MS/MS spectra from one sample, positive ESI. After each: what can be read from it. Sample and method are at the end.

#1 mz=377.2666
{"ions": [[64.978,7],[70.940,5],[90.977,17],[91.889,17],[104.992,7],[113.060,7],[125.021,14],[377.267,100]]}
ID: Best ion formula, uncertain: C21H38NaO4+. Eluted at 426 s.

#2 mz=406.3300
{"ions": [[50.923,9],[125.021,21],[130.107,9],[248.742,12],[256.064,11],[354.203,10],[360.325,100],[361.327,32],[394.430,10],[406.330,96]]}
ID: C23H45NNaO3+; most likely C23H45NO3 as [M+Na]+. No structure assigned. Confidence 0.74. Eluted at 421 s.
Ranked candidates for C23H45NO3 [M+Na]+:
- Serinolamide A, CCCCCCCCCCCCCC=CCCC(=O)N(C)C(CO)COC (0.24)
- 11-(dodecanoylamino)undecanoic acid, CCCCCCCCCCCC(=O)NCCCCCCCCCCC(=O)O (0.05)
- 3-(hexadecanoylamino)-5-methylhexanoic acid, CCCCCCCCCCCCCCCC(=O)NC(CC(=O)O)CC(C)C (0.03)
- none of these (0.68)
Peak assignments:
- m/z 125.021 C4H6NaO3+
- m/z 360.325 C22H43NNaO+ loss of CH2O2
- m/z 406.330 precursor

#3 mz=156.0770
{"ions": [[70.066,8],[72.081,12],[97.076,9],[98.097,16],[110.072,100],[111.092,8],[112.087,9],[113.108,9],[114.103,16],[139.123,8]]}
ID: [M+H]+ of C6H9N3O2; best candidate, uncertain: histidine, NC(Cc1c[nH]cn1)C(=O)O. Confidence 0.62. Eluted at 408 s.
Ranked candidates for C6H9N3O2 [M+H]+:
- histidine, NC(Cc1c[nH]cn1)C(=O)O (0.62)
- none of these (0.38)
Peak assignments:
- m/z 70.066 C4H8N+ loss of C2H2N2O2
- m/z 72.081 C4H10N+ loss of C2N2O2
- m/z 97.076 C5H9N2+ loss of CHNO2
- m/z 110.072 C5H8N3+ loss of CH2O2
- m/z 112.087 C5H10N3+ loss of CO2

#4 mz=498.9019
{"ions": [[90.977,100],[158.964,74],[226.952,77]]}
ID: Probably not a sample metabolite as such: salt cluster ion, C7H3O10F6Na6+. Confidence 0.96. Eluted at 419 s.

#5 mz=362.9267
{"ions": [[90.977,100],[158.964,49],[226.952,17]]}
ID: Likely inorganic or metal-containing ion. Confidence 0.80. Eluted at 414 s.

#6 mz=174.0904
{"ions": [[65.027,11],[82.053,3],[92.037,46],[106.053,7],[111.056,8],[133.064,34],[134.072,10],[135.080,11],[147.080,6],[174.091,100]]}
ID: Mass differences fit HCN to 147.080. No formula scored well. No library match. Eluted at 406 s.

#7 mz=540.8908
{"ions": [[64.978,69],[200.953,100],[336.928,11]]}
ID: Likely inorganic or metal-containing ion. Confidence 0.80. Eluted at 425 s.

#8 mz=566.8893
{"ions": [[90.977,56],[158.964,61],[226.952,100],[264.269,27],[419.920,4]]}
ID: Likely inorganic or metal-containing ion. Confidence 0.80. Eluted at 412 s.

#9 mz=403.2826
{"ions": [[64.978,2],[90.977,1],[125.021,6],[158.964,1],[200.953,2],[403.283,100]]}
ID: C23H40NaO4+; most likely C23H40O4 as [M+Na]+. No structure assigned. This scan alone may not settle the call. Confidence 0.73. Eluted at 421 s.
Ranked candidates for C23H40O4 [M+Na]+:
- Persin, CCCCCC=CCC=CCCCCCCCC(=O)CC(O)COC(C)=O (0.24)
- none of these (0.76)
Peak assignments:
- m/z 125.021 C4H6NaO3+
- m/z 403.283 precursor

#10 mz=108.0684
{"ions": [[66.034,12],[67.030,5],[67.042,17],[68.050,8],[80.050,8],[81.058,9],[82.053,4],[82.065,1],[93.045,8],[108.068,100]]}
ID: Mass differences fit HCN to 81.058. By mass alone: 93.045 C5H5N2+, 80.050 C5H6N+, 68.050 C4H6N+, 67.030 C3H3N2+, 66.034 C4H4N+. No formula scored well. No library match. Eluted at 406 s.

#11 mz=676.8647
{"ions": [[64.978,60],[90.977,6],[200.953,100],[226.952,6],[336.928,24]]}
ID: Likely inorganic or metal-containing ion. Confidence 0.80. Eluted at 425 s.

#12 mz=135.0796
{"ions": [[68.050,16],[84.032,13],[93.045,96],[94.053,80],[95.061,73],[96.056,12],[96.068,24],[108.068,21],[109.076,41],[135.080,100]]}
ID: Mass differences fit HCN to 108.068. By mass alone: 96.056 C4H6N3+, 95.061 C5H7N2+, 93.045 C5H5N2+, 68.050 C4H6N+. No formula scored well. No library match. Eluted at 423 s.

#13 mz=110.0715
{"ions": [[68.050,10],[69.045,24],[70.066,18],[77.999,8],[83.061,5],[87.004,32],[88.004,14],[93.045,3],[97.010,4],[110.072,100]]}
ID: Ion formula C5H8N3+; adduct and structure open. This scan alone may not settle the call. Confidence 0.98. Eluted at 417 s.
Peak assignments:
- m/z 68.050 C4H6N+ loss of CH2N2
- m/z 69.045 C3H5N2+ loss of C2H3N
- m/z 70.066 C4H8N+ loss of CN2
- m/z 83.061 C4H7N2+ loss of HCN
- m/z 93.045 C5H5N2+ loss of NH3
- m/z 110.072 precursor

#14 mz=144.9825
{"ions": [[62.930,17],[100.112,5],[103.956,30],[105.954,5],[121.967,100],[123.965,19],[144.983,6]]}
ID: Likely inorganic or metal-containing ion. Confidence 0.80. Eluted at 427 s.

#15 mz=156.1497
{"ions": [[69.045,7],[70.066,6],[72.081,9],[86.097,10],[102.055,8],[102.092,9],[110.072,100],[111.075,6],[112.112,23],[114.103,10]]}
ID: Best ion formula, uncertain: C8H18N3+. Much of the strong signal is not assigned to this ion. Eluted at 411 s.

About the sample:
MS platform: Q Exactive
This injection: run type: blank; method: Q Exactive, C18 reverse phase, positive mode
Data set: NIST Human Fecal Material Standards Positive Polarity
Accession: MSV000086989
